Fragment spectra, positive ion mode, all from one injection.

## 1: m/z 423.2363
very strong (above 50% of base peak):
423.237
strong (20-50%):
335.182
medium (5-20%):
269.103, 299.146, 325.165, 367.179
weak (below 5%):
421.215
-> Tentative formulas, best first: C21H36NaO7+ (score 0.11, explains 75%). tR 5.1 min.

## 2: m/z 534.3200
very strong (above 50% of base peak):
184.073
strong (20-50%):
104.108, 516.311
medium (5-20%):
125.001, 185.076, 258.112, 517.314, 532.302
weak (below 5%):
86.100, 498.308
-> Likely the lipid PC 18:2 (C26H48NO8P, [M+H]+). tR 5.6 min.
Peak assignments: 516.311: C26H47NO7P+ (H2O lost); 184.073: C5H15NO4P+; 125.001: C2H6O4P+; 104.108: C5H14NO+

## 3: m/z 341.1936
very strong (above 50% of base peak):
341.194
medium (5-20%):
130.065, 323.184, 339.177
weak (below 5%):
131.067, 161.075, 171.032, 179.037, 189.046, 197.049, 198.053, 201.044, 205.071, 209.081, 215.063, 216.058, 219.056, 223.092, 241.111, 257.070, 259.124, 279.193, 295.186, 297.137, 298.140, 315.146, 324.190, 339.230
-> Precursor loses H2O to 323.184. Fragments with one fitting formula: 130.065 C9H8N+. Commonly read as 130.065 (indole methylene), though other structures fit. Tentative formulas, best first: C13H29N2O8+ (score 0.15, explains 53%). tR 4.1 min.

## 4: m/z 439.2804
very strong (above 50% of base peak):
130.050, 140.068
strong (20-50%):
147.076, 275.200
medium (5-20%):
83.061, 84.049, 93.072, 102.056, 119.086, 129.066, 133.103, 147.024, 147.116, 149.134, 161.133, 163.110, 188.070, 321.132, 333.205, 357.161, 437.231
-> Fragments with one fitting formula: 161.133 C12H17+, 149.134 C11H17+, 130.050 C5H8NO3+, 119.086 C9H11+, 102.056 C4H8NO2+, 83.061 C4H7N2+. tR 4.4 min.

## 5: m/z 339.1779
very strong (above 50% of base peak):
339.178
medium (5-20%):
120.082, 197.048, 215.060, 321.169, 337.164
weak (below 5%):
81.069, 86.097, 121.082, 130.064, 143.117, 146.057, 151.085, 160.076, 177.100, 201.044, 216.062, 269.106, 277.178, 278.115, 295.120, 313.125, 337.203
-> Precursor loses H2O to 321.169. Fragments with one fitting formula: 120.082 C8H10N+, 86.097 C5H12N+. Commonly read as 120.082 (phenylalanine immonium), 86.097 (leucine or isoleucine immonium), though other structures fit. Tentative formulas, best first: C13H27N2O8+ (score 0.14, explains 59%). tR 3.8 min.

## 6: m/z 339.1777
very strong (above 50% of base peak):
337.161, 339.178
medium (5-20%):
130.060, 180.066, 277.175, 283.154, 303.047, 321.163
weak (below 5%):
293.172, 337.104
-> No annotation. tR 3.9 min.

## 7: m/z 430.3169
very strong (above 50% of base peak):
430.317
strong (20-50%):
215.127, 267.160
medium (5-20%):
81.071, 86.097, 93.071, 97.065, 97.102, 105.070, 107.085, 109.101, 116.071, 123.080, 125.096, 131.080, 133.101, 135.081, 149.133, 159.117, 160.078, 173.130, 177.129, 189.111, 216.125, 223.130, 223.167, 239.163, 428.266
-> Fragments with one fitting formula: 149.133 C11H17+, 131.080 C5H11N2O2+, 116.071 C5H10NO2+, 105.070 C8H9+, 97.102 C7H13+, 93.071 C7H9+, 86.097 C5H12N+, 81.071 C6H9+. Commonly read as 86.097 (leucine or isoleucine immonium), though other structures fit. tR 3.8 min.

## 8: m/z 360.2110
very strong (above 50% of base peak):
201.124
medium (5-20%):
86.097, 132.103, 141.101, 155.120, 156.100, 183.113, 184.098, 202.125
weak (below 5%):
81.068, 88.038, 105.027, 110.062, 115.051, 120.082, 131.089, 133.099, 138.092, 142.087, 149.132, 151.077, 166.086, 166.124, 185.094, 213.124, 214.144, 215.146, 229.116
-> Tentatively Asp-Leu-Ile, CCC(C)C(NC(=O)C(CC(C)C)NC(=O)C(N)CC(=O)O)C(=O)O or a related isomer (C16H29N3O6, [M+H]+). Likely class: Polypeptides. tR 3.6 min.
Peak assignments: 213.124: C10H17N2O3+; 201.124: C9H17N2O3+; 184.098: C9H14NO3+; 183.113: C9H15N2O2+; 166.124: C10H16NO+; 166.086: C9H12NO2+; 141.101: C7H13N2O+; 132.103: C6H14NO2+; 120.082: C8H10N+; 86.097: C5H12N+
Structure candidates for C16H29N3O6 [M+H]+, most likely first: Asp-Ile-Ile, CCC(C)C(NC(=O)C(NC(=O)C(N)CC(=O)O)C(C)CC)C(=O)O (0.11); Asp-Leu-Ile, CCC(C)C(NC(=O)C(CC(C)C)NC(=O)C(N)CC(=O)O)C(=O)O (0.08); Asp-Leu-Leu, CC(C)CC(NC(=O)C(CC(C)C)NC(=O)C(N)CC(=O)O)C(=O)O (0.07); Asp-Ile-Leu, CCC(C)C(NC(=O)C(N)CC(=O)O)C(=O)NC(CC(C)C)C(=O)O (0.07); other (0.67)

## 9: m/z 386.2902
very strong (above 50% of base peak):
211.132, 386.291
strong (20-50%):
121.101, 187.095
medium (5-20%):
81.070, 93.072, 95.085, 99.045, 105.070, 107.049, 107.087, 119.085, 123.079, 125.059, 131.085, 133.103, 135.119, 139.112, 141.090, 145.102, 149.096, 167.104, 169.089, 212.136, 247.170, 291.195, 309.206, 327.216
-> Ion formula probably C21H40NO5+. tR 4.0 min.
Peak assignments: 386.291: C21H40NO5+ precursor; 327.216: C18H31O5+ (C3H9N lost); 309.206: C18H29O4+ (C3H11NO lost); 291.195: C18H27O3+ (C3H13NO2 lost); 211.132: C12H19O3+; 187.095: C9H15O4+; 149.096: C10H13O+; 145.102: C11H13+; 141.090: C8H13O2+; 139.112: C9H15O+; 131.085: C10H11+; 125.059: C7H9O2+; 121.101: C9H13+; 119.085: C9H11+; 107.087: C8H11+; 107.049: C7H7O+; 105.070: C8H9+; 99.045: C5H7O2+; 95.085: C7H11+; 81.070: C6H9+

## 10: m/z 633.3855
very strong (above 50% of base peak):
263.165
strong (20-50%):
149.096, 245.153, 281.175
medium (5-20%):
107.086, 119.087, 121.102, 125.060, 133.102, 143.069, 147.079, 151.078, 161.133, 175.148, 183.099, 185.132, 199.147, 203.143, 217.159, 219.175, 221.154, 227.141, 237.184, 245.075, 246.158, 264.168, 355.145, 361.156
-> Fragments with one fitting formula: 161.133 C12H17+, 133.102 C10H13+, 121.102 C9H13+, 107.086 C8H11+. tR 3.8 min.

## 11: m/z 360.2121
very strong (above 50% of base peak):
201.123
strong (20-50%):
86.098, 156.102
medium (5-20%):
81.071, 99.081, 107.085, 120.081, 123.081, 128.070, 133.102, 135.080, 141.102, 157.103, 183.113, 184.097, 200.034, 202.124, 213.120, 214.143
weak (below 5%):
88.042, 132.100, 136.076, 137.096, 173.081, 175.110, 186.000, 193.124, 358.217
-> Tentatively Asp-Leu-Ile, CCC(C)C(NC(=O)C(CC(C)C)NC(=O)C(N)CC(=O)O)C(=O)O or a related isomer (C16H29N3O6, [M+H]+). Likely class: Polypeptides. A better scan would help confirm this. tR 3.6 min.
Peak assignments: 214.143: C11H20NO3+; 201.123: C9H17N2O3+; 193.124: C12H17O2+; 184.097: C9H14NO3+; 183.113: C9H15N2O2+; 173.081: C8H13O4+; 156.102: C8H14NO2+; 141.102: C7H13N2O+; 137.096: C9H13O+; 136.076: C8H10NO+; 135.080: C9H11O+; 133.102: C10H13+; 128.070: C6H10NO2+; 123.081: C8H11O+; 120.081: C8H10N+; 107.085: C8H11+; 99.081: C6H11O+; 81.071: C6H9+
Structure candidates for C16H29N3O6 [M+H]+, most likely first: Asp-Ile-Ile, CCC(C)C(NC(=O)C(NC(=O)C(N)CC(=O)O)C(C)CC)C(=O)O (0.10); Asp-Leu-Ile, CCC(C)C(NC(=O)C(CC(C)C)NC(=O)C(N)CC(=O)O)C(=O)O (0.07); Asp-Leu-Leu, CC(C)CC(NC(=O)C(CC(C)C)NC(=O)C(N)CC(=O)O)C(=O)O (0.07); Asp-Ile-Leu, CCC(C)C(NC(=O)C(N)CC(=O)O)C(=O)NC(CC(C)C)C(=O)O (0.07); other (0.69)

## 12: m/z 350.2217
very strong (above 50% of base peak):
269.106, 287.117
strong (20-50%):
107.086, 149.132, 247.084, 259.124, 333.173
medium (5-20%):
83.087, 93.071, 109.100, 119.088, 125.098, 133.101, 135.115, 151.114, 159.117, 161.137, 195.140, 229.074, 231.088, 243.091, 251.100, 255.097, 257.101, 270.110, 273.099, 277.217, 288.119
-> Fragments with one fitting formula: 159.117 C12H15+, 107.086 C8H11+, 93.071 C7H9+, 83.087 C6H11+. tR 5.2 min.

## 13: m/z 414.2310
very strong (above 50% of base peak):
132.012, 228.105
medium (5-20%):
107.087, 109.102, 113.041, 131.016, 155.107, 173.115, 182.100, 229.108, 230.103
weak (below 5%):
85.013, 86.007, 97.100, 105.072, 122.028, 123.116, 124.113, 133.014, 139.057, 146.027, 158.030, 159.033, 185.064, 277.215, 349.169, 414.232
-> Tentative formulas, best first: C21H36NO5S+ (score 0.77, explains 90%). The first would be C21H35NO5S as [M+H]+. Assuming C21H36NO5S+: fragments: 230.103 C10H16NO5+, 228.105 C11H18NO2S+, 182.100 C10H16NS+, 155.107 C9H15O2+, 132.012 C4H6NO2S+, 131.016 C5H7O2S+, 124.113 C8H14N+, 113.041 C6H9S+, 109.102 C8H13+, 107.087 C8H11+. tR 5.1 min.

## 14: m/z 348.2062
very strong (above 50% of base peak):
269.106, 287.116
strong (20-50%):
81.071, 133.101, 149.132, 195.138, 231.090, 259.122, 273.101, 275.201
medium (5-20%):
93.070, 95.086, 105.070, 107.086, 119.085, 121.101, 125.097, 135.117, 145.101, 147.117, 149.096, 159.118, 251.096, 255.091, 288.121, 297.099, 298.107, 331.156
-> Tentative formulas, best first: C22H26N3O+ (score 0.67, explains 60%). The first would be C22H25N3O as [M+H]+. Assuming C22H26N3O+: fragment formulas: 259.122 C18H15N2+, 231.090 C16H11N2+, 159.118 C12H15+, 149.132 C11H17+, 149.096 C10H13O+, 147.117 C11H15+, 145.101 C11H13+, 135.117 C10H15+, 133.101 C10H13+, 125.097 C8H13O+, 121.101 C9H13+, 119.085 C9H11+, 107.086 C8H11+, 105.070 C8H9+, 95.086 C7H11+, 93.070 C7H9+, 81.071 C6H9+. tR 5.0 min.

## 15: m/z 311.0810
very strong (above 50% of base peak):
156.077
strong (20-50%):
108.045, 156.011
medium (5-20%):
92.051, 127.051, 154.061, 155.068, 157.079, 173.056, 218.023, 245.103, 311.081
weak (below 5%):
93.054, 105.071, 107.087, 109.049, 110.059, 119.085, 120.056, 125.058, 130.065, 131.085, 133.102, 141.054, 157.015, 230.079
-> Likely Sulfadimethoxine, COc1cc(NS(=O)(=O)c2ccc(N)cc2)nc(OC)n1 (C12H14N4O4S, [M+H]+). Likely class: Benzene and substituted derivatives. tR 4.4 min.
Peak assignments: 311.081: C12H15N4O4S+ precursor; 245.103: C12H13N4O2+ (H2O2S lost); 218.023: C6H8N3O4S+ (C6H7N lost); 173.056: C6H9N2O4+; 156.077: C6H10N3O2+; 156.011: C6H6NO2S+; 154.061: C6H8N3O2+; 141.054: C7H9O3+; 127.051: C5H7N2O2+; 108.045: C6H6NO+; 92.051: C6H6N+
Structure candidates for C12H14N4O4S [M+H]+, most likely first: Sulfadimethoxine, COc1cc(NS(=O)(=O)c2ccc(N)cc2)nc(OC)n1 (0.77); sulphamoprine, COc1cc(OC)nc(NS(=O)(=O)c2ccc(N)cc2)n1 (0.09); Sulfadoxine, COc1ncnc(NS(=O)(=O)c2ccc(N)cc2)c1OC (0.05); other (0.09)

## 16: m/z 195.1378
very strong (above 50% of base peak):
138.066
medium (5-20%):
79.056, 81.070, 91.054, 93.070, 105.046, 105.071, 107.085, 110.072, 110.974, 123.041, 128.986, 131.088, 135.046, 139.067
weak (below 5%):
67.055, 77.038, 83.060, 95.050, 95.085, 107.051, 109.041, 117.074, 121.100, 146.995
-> Composition C12H19O2+; not identified further. A better scan would help confirm this. tR 5.2 min.

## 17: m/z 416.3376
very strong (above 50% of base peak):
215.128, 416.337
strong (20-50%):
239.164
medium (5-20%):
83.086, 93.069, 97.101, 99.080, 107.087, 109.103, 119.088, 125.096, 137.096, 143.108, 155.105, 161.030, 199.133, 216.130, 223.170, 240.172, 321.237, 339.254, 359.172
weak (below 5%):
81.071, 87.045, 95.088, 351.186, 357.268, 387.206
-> Ion formula probably C23H46NO5+. The call may need more than this one scan. tR 4.7 min.
Peak assignments: 416.337: C23H46NO5+ precursor; 339.254: C20H35O4+ (C3H11NO lost); 223.170: C14H23O2+; 215.128: C11H19O4+; 199.133: C11H19O3+; 143.108: C8H15O2+; 137.096: C9H13O+; 125.096: C8H13O+; 107.087: C8H11+; 99.080: C6H11O+; 97.101: C7H13+; 93.069: C7H9+; 87.045: C4H7O2+; 83.086: C6H11+; 81.071: C6H9+

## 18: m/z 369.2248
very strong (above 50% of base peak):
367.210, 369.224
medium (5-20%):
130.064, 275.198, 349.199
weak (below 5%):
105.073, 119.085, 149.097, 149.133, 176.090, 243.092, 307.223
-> Ion formula probably C18H34NaO6+. tR 4.6 min.

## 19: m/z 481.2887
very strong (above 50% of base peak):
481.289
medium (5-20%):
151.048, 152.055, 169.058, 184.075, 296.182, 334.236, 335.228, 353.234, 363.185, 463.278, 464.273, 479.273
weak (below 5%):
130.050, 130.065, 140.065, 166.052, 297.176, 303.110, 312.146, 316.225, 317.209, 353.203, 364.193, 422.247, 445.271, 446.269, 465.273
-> Precursor loses H2O to 463.278, 2 H2O to 445.271. tR 4.6 min.

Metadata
Source given for the study: food metagenome
Acquired on: maXis
Preparation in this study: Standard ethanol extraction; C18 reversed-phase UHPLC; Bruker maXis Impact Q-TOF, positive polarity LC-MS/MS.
Treatment: raw
Material: cauliflower
Extract: ethanol
Method: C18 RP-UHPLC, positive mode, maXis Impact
Data set: GFOP - Food - Plate12 fruit vegetable
Tags: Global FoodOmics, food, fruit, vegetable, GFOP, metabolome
